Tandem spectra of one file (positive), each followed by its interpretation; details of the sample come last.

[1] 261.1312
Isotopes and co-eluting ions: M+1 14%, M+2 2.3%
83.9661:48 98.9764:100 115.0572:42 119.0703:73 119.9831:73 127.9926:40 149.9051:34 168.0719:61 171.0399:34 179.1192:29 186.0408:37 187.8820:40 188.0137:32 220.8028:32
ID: Unassigned. It comes off at 65 s. Collision energy 15.

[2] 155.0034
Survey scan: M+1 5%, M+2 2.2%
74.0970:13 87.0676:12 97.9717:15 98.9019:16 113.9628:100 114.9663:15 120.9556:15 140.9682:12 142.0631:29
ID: Reads as inorganic or metal-containing ion. This scan alone may not settle the call. Estimated probability 0.78. It comes off at 84 s. Collision energy 15.

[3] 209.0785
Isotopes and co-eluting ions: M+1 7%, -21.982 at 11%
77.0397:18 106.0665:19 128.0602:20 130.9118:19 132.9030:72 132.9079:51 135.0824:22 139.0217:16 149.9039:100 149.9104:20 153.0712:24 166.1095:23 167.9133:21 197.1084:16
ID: No confident match or formula. It comes off at 129 s. Collision energy 15.

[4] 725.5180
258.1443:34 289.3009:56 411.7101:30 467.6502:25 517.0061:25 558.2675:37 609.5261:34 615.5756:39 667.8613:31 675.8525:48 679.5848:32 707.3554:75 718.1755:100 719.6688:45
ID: No annotation. The spectrum may be mixed. It comes off at 351 s. Collision energy 15.

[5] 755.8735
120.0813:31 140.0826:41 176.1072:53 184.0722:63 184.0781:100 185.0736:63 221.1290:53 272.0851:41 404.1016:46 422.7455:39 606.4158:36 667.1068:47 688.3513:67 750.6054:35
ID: No confident match or formula. The spectrum may be mixed. It comes off at 361 s. Collision energy 15.

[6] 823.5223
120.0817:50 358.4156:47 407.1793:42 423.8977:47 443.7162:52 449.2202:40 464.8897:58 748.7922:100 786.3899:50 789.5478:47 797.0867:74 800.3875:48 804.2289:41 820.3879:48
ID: No annotation. The spectrum may be mixed. It comes off at 364 s. Collision energy 15.

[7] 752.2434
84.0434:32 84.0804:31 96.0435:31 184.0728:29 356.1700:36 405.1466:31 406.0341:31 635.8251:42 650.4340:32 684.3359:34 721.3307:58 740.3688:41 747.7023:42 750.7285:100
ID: No annotation. The spectrum may be mixed. It comes off at 365 s. Collision energy 15.

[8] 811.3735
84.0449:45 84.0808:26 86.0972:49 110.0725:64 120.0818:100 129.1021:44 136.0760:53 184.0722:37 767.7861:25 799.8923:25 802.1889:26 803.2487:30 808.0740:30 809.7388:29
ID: No confident match or formula. The spectrum may be mixed. It comes off at 373 s. Collision energy 15.

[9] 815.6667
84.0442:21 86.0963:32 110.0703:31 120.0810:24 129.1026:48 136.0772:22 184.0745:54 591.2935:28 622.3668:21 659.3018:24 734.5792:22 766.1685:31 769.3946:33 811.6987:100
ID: Not annotated. The spectrum may be mixed. It comes off at 378 s. Collision energy 15.

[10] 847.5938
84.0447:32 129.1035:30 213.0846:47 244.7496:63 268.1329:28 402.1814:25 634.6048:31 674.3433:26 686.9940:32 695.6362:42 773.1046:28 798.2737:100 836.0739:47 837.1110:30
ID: Ion formula probably C48H84N2O8P+. Another ion of the same compound would help confirm this. Much of the strong signal is not assigned to this ion. The spectrum may be mixed. It comes off at 411 s. Collision energy 15.

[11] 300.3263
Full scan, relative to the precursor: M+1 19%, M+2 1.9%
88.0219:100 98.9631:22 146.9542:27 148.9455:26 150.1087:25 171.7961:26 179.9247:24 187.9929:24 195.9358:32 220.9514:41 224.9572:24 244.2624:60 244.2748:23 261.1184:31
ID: Unassigned. It comes off at 470 s. Collision energy 15.

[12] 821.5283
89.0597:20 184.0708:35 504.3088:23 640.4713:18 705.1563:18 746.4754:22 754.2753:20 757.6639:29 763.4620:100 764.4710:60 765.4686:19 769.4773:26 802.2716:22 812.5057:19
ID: No annotation. The spectrum may be mixed. It comes off at 651 s. Collision energy 15.

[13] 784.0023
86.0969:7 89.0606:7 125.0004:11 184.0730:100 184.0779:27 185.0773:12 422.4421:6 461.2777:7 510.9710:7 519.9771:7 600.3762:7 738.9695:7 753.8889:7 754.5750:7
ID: Not annotated. The spectrum may be mixed. It comes off at 677 s. Collision energy 15.

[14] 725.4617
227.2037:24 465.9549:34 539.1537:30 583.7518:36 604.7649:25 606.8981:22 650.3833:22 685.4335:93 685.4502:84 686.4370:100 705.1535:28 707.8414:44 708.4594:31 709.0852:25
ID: No annotation. The spectrum may be mixed. It comes off at 724 s. Collision energy 15.

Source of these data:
Instrument: Waters SYNAPT G2-S
